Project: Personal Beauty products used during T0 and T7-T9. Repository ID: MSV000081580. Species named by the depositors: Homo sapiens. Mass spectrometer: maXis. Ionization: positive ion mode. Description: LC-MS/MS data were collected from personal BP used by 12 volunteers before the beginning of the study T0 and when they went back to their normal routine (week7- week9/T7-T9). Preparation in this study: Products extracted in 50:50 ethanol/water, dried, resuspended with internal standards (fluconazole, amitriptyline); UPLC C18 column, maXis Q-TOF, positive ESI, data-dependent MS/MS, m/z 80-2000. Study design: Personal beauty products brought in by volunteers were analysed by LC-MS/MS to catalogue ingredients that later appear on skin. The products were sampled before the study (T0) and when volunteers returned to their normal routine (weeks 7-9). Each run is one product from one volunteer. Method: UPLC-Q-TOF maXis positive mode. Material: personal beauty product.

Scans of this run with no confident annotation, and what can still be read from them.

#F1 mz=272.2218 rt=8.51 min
272.2228 ... 0.16 C15H30NO3+ (precursor)
249.9058 ... 0.14
193.1216 ... 0.18
192.0705 ... 0.07
150.9462 ... 0.11
149.0398 ... 0.20
121.1062 ... 0.22
109.1373 ... 0.05
109.1020 ... 0.13 C8H13+ loss of C7H17NO3
95.0852 ... 0.15 C7H11+ loss of C8H19NO3
91.0558 ... 0.14
90.0559 ... 1.00 C3H8NO2+ loss of C12H22O
-> Ion C15H30NO3+, likely [M+H]+ of C15H29NO3; structure open.
Chance of each structure for C15H29NO3 [M+H]+: 2-(dodecanoylamino)propanoic acid, CCCCCCCCCCCC(=O)NC(C)C(=O)O, p=0.12; N-Dodecanoyl-N-methylglycine, CCCCCCCCCCCC(=O)N(C)CC(=O)O, p=0.07; something else, p=0.81

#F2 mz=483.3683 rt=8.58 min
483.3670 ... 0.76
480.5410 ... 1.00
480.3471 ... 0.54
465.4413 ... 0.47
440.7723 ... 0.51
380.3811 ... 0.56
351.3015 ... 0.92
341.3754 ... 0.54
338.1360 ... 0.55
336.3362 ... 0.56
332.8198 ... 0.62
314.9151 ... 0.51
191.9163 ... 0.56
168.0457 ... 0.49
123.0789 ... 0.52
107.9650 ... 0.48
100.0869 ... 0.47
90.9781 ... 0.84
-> Best ion formula, uncertain: C26H52NaO6+. This ion alone may not settle the call. Much of the strong signal is not assigned to this ion.

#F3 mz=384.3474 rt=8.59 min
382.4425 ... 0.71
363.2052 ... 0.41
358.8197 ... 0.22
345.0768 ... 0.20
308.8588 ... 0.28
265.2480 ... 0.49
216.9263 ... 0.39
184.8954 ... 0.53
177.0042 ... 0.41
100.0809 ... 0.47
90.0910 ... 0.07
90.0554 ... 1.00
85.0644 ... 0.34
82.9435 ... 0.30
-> Best ion formula, uncertain: C23H46NO3+.

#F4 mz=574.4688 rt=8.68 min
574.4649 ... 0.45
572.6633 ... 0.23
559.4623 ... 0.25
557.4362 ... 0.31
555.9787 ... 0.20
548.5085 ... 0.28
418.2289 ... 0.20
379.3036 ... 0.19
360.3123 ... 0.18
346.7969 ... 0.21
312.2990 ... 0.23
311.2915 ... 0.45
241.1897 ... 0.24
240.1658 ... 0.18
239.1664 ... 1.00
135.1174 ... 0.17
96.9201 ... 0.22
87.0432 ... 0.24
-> Fragments with one fitting formula: 135.1174 C10H15+, 87.0432 C4H7O2+.

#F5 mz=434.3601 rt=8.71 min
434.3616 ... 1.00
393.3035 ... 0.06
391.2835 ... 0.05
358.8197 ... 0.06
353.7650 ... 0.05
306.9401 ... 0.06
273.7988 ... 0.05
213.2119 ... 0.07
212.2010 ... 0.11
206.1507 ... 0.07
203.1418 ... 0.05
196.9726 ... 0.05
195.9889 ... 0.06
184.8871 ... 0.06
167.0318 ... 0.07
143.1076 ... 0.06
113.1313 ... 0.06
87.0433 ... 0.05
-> Fragments with one fitting formula: 143.1076 C8H15O2+, 113.1313 C8H17+, 87.0433 C4H7O2+.

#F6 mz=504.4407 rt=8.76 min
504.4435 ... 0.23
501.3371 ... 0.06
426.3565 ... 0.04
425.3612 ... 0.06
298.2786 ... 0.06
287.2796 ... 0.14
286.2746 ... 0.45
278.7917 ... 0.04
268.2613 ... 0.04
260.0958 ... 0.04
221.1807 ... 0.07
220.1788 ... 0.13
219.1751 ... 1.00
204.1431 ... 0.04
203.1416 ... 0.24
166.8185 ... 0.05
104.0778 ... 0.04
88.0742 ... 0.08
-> Formula candidates: C32H58NO3+ (score 0.66, explains 56%). If C32H58NO3+: assigned ions: 286.2746 C17H36NO2+, 268.2613 C17H34NO+, 219.1751 C15H23O+, 203.1416 C14H19O+, 88.0742 C4H10NO+.

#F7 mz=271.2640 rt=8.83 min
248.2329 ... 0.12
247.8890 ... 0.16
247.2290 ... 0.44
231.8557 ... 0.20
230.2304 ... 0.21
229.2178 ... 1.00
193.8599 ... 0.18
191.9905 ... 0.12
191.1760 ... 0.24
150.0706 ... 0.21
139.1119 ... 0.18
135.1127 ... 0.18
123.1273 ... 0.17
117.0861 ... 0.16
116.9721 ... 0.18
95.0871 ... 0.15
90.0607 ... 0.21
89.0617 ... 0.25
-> Ion C17H35O2+, likely [M+H]+ of C17H34O2; structure open. Much of the strong signal is not assigned to this ion.

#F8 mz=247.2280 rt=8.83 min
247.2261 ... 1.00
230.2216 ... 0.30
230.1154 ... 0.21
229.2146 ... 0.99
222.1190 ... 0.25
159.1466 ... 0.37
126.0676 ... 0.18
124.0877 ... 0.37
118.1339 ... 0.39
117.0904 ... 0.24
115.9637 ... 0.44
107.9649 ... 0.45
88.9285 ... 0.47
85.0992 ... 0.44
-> Best ion formula, uncertain: C14H31O3+. A better scan would help confirm this. Much of the strong signal is not assigned to this ion.

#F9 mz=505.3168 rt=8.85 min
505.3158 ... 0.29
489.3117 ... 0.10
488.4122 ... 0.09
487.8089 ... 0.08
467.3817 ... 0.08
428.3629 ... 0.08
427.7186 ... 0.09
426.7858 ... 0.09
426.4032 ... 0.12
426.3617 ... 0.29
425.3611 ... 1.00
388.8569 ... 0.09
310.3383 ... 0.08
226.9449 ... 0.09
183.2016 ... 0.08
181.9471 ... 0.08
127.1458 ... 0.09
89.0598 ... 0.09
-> Losses from the precursor: SO3 to 425.3611. Fragments with one fitting formula: 89.0598 C4H9O2+.

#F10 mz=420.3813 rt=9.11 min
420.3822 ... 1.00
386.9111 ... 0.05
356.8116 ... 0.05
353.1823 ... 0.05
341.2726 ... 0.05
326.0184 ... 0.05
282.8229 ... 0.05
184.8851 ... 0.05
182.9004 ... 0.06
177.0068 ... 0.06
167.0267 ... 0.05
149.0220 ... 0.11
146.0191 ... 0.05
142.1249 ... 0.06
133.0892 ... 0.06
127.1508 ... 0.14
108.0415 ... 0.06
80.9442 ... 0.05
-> Best ion formula, uncertain: C25H51NNaO2+. This ion alone may not settle the call.

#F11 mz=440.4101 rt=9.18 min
440.4055 ... 0.15 C27H54NO3+ (precursor)
390.6981 ... 0.05
390.2070 ... 0.08
352.6841 ... 0.07
349.2553 ... 0.05
286.2729 ... 0.05 C17H36NO2+ loss of C10H18O
268.2704 ... 0.12
259.2450 ... 0.19
258.2440 ... 0.48 C15H32NO2+ loss of C12H22O
241.2350 ... 0.25
240.2332 ... 1.00 C15H30NO+
226.9498 ... 0.05
212.2002 ... 0.12 C13H26NO+
185.8944 ... 0.05
175.0340 ... 0.08
170.9160 ... 0.06
109.1042 ... 0.04
90.9744 ... 0.06
-> Best ion formula, uncertain: C27H54NO3+. Class: Fatty Acyls.

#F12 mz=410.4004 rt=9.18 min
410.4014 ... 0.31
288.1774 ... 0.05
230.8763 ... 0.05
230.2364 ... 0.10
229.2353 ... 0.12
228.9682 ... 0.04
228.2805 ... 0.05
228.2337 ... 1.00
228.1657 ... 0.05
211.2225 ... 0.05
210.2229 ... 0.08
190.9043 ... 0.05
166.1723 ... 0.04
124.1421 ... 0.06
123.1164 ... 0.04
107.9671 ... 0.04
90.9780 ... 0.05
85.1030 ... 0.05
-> Formula candidates: C26H52NO2+ (score 0.30, explains 32%).

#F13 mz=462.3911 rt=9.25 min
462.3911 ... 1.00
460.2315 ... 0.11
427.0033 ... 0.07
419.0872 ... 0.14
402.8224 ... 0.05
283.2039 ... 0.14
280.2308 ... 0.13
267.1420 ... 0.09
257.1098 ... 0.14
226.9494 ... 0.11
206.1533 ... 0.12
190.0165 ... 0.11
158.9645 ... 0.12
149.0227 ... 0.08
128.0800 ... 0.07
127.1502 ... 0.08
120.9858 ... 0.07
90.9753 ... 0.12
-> Best ion formula, uncertain: C27H53NNaO3+. This ion alone may not settle the call.

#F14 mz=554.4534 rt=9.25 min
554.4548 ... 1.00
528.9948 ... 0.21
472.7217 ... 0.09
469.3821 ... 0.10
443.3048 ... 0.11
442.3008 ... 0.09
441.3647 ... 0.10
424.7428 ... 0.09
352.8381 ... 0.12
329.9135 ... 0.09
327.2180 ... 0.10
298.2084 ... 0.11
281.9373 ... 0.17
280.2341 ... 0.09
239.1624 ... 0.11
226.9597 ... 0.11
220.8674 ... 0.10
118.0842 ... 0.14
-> Best ion formula, uncertain: C34H61NNaO3+. This ion alone may not settle the call.

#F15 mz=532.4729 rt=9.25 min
529.3779 ... 0.08
507.9691 ... 0.10
387.1219 ... 0.08
366.7864 ... 0.09
328.3302 ... 0.11
315.3594 ... 0.12
315.3081 ... 0.12
314.3040 ... 0.32 C19H40NO2+
297.2856 ... 0.15
226.9657 ... 0.09
221.1810 ... 0.10
220.1778 ... 0.29
219.1751 ... 1.00 C15H23O+
203.1422 ... 0.20 C14H19O+
201.1996 ... 0.08
194.9492 ... 0.09
185.1359 ... 0.09
184.8817 ... 0.08
-> Best ion formula, uncertain: C34H62NO3+.

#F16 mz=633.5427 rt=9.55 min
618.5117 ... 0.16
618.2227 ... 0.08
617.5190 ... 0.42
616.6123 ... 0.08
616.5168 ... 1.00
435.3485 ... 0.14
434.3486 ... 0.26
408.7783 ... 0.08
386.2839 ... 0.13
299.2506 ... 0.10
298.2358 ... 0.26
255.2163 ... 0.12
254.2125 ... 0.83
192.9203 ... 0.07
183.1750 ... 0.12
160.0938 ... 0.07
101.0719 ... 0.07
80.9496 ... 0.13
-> Losses from the precursor: NH3 to 616.5168. Formula candidates: C35H73N2O7+ (score 0.61, explains 60%). If right, neutral C35H69NO7, [M+NH4]+. If C35H73N2O7+: fragments: 616.5168 C35H70NO7+, 434.3486 C23H48NO6+, 299.2506 C20H31N2+, 298.2358 C17H32NO3+, 254.2125 C15H28NO2+, 183.1750 C12H23O+, 101.0719 C4H9N2O+.

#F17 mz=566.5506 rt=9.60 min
566.5507 ... 1.00 C36H72NO3+ (precursor)
550.5416 ... 0.20
549.5425 ... 0.43
548.5400 ... 0.83 C36H70NO2+ loss of H2O
530.5279 ... 0.14 C36H68NO+ loss of 2 H2O
453.0097 ... 0.09
365.2689 ... 0.09
302.3042 ... 0.10 C18H40NO2+
285.2988 ... 0.25
284.2946 ... 0.50 C18H38NO+
282.2759 ... 0.13
266.2833 ... 0.54 C18H36N+
254.2849 ... 0.10 C17H36N+
243.9516 ... 0.10
170.1549 ... 0.09 C10H20NO+
155.9700 ... 0.09
141.0696 ... 0.10
109.1040 ... 0.09
-> A weak lead: Cer 36:1;O2, C36H71NO3, [M+H]+.

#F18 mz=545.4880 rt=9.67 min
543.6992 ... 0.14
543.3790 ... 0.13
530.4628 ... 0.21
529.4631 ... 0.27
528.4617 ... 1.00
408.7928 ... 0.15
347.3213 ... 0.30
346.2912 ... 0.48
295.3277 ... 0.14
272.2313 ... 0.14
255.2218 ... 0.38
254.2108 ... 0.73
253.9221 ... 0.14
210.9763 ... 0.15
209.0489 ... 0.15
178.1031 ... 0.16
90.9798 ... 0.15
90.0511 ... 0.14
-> Losses from the precursor: NH3 to 528.4617.

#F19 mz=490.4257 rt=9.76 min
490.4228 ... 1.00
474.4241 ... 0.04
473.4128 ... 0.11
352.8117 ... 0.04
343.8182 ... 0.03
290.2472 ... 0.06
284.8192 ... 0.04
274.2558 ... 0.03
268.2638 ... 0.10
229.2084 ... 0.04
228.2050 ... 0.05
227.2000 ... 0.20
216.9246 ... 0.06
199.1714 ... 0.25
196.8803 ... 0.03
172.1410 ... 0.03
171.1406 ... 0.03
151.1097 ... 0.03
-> Best ion formula, uncertain: C29H57NNaO3+. This ion alone may not settle the call.

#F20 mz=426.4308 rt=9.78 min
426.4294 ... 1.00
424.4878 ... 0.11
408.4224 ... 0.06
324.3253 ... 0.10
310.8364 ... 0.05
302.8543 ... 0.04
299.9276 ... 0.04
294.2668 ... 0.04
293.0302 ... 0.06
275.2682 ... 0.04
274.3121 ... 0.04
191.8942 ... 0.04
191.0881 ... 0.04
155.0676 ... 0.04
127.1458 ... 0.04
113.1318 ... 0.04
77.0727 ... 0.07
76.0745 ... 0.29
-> Best ion formula, uncertain: C27H56NO2+.

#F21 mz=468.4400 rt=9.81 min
468.4395 ... 0.28 C29H58NO3+ (precursor)
352.8037 ... 0.14
296.2938 ... 0.11 C19H38NO+ loss of C10H20O2
288.2746 ... 0.09
287.1685 ... 0.09
286.2754 ... 0.44 C17H36NO2+ loss of C12H22O
269.2636 ... 0.15
268.2632 ... 1.00 C17H34NO+
259.2480 ... 0.21
258.2423 ... 0.52 C15H32NO2+
241.2337 ... 0.23
240.2317 ... 0.93 C15H30NO+
231.2173 ... 0.11
230.2085 ... 0.13
213.2029 ... 0.15
212.2024 ... 0.25 C13H26NO+
90.9761 ... 0.09
80.9512 ... 0.09
-> Best ion formula, uncertain: C29H58NO3+.

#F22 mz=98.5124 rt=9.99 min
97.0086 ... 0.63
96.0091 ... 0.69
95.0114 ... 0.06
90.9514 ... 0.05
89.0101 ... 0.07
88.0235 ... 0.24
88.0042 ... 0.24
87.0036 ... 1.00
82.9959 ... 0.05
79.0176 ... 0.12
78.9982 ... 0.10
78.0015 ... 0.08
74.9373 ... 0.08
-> No annotation.
